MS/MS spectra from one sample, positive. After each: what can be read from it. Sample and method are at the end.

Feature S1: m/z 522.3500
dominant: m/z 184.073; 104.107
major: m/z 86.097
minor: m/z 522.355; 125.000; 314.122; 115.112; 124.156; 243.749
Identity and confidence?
Small ions: 104.107 C5H14NO+, 86.097 C5H12N+. It comes off at 381 s.

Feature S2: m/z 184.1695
dominant: m/z 102.091 [C5H12NO+]
major: m/z 86.096 [C5H12N+]; 124.076; 184.171 [C11H22NO+ precursor]
minor: m/z 128.108 [C7H14NO+]; 72.081 [C4H10N+]; 125.000; 161.909; 156.977; 84.960
trace: m/z 95.050; 130.950; 69.922; 50.907
What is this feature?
Best ion formula, uncertain: C11H22NO+. Estimated probability 0.76. It comes off at 35 s.

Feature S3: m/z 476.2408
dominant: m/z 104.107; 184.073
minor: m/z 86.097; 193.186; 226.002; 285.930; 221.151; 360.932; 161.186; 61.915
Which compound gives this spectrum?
Ranked ion formulas (unconfirmed): C27H35NNaO5+ (score 0.09, explains 68%). Small ions: 104.107 C5H14NO+, 86.097 C5H12N+. It comes off at 230 s.

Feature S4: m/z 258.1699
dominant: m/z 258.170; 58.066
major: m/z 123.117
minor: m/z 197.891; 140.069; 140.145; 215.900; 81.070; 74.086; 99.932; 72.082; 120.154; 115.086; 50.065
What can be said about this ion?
Ranked ion formulas (unconfirmed): C13H24NO4+ (score 0.48, explains 42%). Small ions: 123.117 C9H15+, 81.070 C6H9+, 58.066 C3H8N+. It comes off at 103 s.

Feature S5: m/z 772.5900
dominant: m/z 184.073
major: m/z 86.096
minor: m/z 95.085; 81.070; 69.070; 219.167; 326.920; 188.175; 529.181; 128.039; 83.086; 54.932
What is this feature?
Small ions: 95.085 C7H11+, 86.096 C5H12N+, 83.086 C6H11+, 81.070 C6H9+, 69.070 C5H9+. It comes off at 504 s.

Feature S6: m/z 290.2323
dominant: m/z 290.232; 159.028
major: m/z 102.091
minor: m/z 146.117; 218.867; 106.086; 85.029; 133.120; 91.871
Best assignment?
Small ions: 106.086 C4H12NO2+, 102.091 C5H12NO+, 85.029 C4H5O2+. It comes off at 33 s.

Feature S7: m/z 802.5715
dominant: m/z 184.073
major: m/z 120.966; 164.008 [C2H8NNaO4P+]
minor: m/z 81.070 [C6H9+]; 86.097 [C5H12N+]; 95.086 [C7H11+]; 240.031; 307.301; 324.657; 67.055 [C5H7+]; 57.073
Best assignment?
Best ion formula, uncertain: C45H82NNaO7P+. Estimated probability 0.77. It comes off at 553 s.

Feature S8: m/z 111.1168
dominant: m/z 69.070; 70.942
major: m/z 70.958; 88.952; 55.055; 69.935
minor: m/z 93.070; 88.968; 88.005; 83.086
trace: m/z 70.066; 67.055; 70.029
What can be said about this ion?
Composition C8H15+; not identified further. It comes off at 133 s.

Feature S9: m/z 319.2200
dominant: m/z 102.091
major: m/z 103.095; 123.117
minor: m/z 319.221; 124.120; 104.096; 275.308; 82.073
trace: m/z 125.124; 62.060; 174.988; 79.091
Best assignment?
Small ions: 123.117 C9H15+, 102.091 C5H12NO+. It comes off at 124 s.

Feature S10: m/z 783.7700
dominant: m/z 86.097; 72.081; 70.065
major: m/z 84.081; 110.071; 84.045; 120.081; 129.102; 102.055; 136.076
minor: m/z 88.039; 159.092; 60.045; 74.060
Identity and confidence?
Small ions: 159.092 C10H11N2+, 136.076 C8H10NO+, 129.102 C6H13N2O+, 120.081 C8H10N+, 110.071 C5H8N3+, 102.055 C4H8NO2+, 88.039 C3H6NO2+, 86.097 C5H12N+, 84.081 C5H10N+, 84.045 C4H6NO+, 74.060 C3H8NO+, 72.081 C4H10N+, 70.065 C4H8N+, 60.045 C2H6NO+. It comes off at 275 s.

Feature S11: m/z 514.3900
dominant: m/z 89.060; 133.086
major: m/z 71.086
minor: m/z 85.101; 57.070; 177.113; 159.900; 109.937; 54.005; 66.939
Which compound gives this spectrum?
Small ions: 133.086 C6H13O3+, 89.060 C4H9O2+, 85.101 C6H13+, 71.086 C5H11+, 57.070 C4H9+. It comes off at 355 s.

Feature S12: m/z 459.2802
dominant: m/z 89.060 [C4H9O2+]; 133.086 [C6H13O3+]
minor: m/z 177.112 [C8H17O4+]; 246.134; 124.984; 299.334; 91.054 [C7H7+]; 54.039
Identity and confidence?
[M+H]+ of C20H42O11; best candidate, uncertain: decaethylene glycol, OCCOCCOCCOCCOCCOCCOCCOCCOCCOCCO. Estimated probability 0.63. It comes off at 165 s.
Ranked candidates for C20H42O11 [M+H]+: decaethylene glycol, OCCOCCOCCOCCOCCOCCOCCOCCOCCOCCO 63%; something else 37%

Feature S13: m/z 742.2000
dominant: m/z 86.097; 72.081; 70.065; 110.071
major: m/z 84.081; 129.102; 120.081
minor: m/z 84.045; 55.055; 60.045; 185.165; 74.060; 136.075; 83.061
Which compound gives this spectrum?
Small ions: 129.102 C6H13N2O+, 120.081 C8H10N+, 110.071 C5H8N3+, 86.097 C5H12N+, 84.081 C5H10N+, 84.045 C4H6NO+, 83.061 C4H7N2+, 74.060 C3H8NO+, 72.081 C4H10N+, 70.065 C4H8N+, 60.045 C2H6NO+, 55.055 C4H7+. It comes off at 267 s.

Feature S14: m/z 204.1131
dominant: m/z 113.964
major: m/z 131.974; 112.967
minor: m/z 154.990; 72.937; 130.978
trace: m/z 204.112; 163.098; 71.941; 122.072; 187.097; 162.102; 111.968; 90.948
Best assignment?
Best ion formula, uncertain: C11H14N3O+. The call may need more than this one scan. Much of the strong signal is not assigned to this ion. It comes off at 529 s.

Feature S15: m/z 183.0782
dominant: m/z 98.984 [H4O4P+]
major: m/z 127.015 [C2H8O4P+]; 155.975; 72.081
minor: m/z 118.967; 113.060; 155.047 [C4H12O4P+]; 113.964
trace: m/z 96.938; 177.956; 159.968; 72.937; 131.974; 137.963
What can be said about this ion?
[M+H]+ of C6H15O4P; best candidate, uncertain: Triethyl phosphate, CCOP(=O)(OCC)OCC. Estimated probability 0.68. It comes off at 192 s.
Ranked candidates for C6H15O4P [M+H]+: Triethyl phosphate, CCOP(=O)(OCC)OCC 68%; something else 32%

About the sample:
Acquired on: Q Exactive
Run type: blank
Project: ABX 3D Mouse Plates 22-28
Repository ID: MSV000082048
